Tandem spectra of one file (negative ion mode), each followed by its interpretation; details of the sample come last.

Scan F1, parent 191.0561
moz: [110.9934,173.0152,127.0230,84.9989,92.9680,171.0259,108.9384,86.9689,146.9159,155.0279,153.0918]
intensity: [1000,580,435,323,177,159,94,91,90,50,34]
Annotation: Tentative composition C7H11O6-. Much of the strong signal is not assigned to this ion. The spectrum may be mixed. Observed at 19.8 min. Collision energy 35.

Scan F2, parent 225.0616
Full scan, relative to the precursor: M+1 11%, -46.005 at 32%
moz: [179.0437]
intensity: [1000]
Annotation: Ion formula C7H13O8-; adduct and structure open. This scan alone may not settle the call. Much of the strong signal is not assigned to this ion. Observed at 19.9 min. Collision energy 35.

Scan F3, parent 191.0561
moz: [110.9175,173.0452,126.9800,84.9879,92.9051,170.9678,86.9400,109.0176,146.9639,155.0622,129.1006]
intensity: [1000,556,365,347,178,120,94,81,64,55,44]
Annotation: Tentative composition C7H11O6-. Much of the strong signal is not assigned to this ion. The spectrum may be mixed. Observed at 19.7 min. Collision energy 35.

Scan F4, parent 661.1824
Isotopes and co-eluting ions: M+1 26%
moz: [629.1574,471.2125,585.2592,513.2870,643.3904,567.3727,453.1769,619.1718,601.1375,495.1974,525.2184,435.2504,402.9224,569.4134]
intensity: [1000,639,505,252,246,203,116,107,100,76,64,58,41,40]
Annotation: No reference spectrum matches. No formula scored well. Losses from the precursor: CH4O to 629.1574, C2H2O to 619.1718. Observed at 20.0 min. Collision energy 35.

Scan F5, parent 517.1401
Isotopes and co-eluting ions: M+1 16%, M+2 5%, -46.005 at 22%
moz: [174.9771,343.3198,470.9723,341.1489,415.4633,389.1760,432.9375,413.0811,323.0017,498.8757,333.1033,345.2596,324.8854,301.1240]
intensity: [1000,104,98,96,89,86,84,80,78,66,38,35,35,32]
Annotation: Tentative composition C18H29O17-. This scan alone may not settle the call. Much of the strong signal is not assigned to this ion. Observed at 19.6 min. Collision energy 35.

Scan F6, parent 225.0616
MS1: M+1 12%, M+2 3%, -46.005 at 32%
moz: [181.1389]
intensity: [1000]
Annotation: Ion formula C7H13O8-; adduct and structure open. This scan alone may not settle the call. Much of the strong signal is not assigned to this ion. Observed at 19.9 min. Collision energy 35.

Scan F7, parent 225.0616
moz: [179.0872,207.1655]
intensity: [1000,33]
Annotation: Tentative composition C7H13O8-. This scan alone may not settle the call. Much of the strong signal is not assigned to this ion. The spectrum may be mixed. Observed at 20.3 min. Collision energy 35.

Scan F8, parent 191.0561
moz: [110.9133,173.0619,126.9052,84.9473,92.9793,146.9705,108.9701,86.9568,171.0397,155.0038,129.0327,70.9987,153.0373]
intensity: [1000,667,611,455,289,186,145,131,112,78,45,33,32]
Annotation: Tentative composition C7H11O6-. This scan alone may not settle the call. Much of the strong signal is not assigned to this ion. The spectrum may be mixed. Observed at 20.2 min. Collision energy 35.

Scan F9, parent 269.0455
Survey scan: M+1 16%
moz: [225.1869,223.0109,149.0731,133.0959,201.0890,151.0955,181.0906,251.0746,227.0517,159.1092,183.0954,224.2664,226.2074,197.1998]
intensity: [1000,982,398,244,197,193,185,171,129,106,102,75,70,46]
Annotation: Tentative composition C15H9O5-. This scan alone may not settle the call. Much of the strong signal is not assigned to this ion. Observed at 19.8 min. Collision energy 35.

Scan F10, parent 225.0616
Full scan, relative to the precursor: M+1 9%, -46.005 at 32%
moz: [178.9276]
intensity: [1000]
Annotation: Ion formula C7H13O8-; adduct and structure open. This scan alone may not settle the call. Much of the strong signal is not assigned to this ion. Observed at 19.8 min. Collision energy 35.

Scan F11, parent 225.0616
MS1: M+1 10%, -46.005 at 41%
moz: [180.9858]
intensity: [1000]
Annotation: Tentative composition C7H13O8-. This ion alone may not settle the call. Much of the strong signal is not assigned to this ion. Observed at 20.1 min. Collision energy 35.

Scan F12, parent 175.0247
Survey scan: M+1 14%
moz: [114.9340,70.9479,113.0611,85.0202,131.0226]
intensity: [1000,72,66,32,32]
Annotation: Tentative composition C6H7O6-. This scan alone may not settle the call. Much of the strong signal is not assigned to this ion. Observed at 19.6 min. Collision energy 35.

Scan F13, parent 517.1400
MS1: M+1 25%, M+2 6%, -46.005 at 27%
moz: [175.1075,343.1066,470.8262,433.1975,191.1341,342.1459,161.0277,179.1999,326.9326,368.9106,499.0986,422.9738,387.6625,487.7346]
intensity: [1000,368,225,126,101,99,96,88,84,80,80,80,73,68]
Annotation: Tentative composition C18H29O17-. This scan alone may not settle the call. Much of the strong signal is not assigned to this ion. Observed at 19.6 min. Collision energy 35.

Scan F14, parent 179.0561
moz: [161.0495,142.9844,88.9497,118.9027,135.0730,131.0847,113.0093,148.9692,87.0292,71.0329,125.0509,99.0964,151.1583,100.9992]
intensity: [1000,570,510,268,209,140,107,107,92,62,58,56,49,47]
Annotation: Likely formula C6H12O6 ([M-H]-, ion C6H11O6-). Much of the strong signal is not assigned to this ion. The spectrum may be mixed. Observed at 19.7 min. Collision energy 35.

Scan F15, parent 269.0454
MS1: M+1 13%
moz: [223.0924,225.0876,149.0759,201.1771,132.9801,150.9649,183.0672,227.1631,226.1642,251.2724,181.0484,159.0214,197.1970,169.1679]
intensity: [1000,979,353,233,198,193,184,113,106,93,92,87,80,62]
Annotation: Tentative composition C15H9O5-. Much of the strong signal is not assigned to this ion. Observed at 19.9 min. Collision energy 35.

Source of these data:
Listed for the study as a whole: Petroselinum crispum, blank sample
Instrument: LTQ-FT (Thermo Fisher Scientific)
Sample: cultivar: Paramount; treatment: greenhouse grown; tissue: shoot; organism: Petroselinum crispum
Dataset: LC-MS analysis of parsley
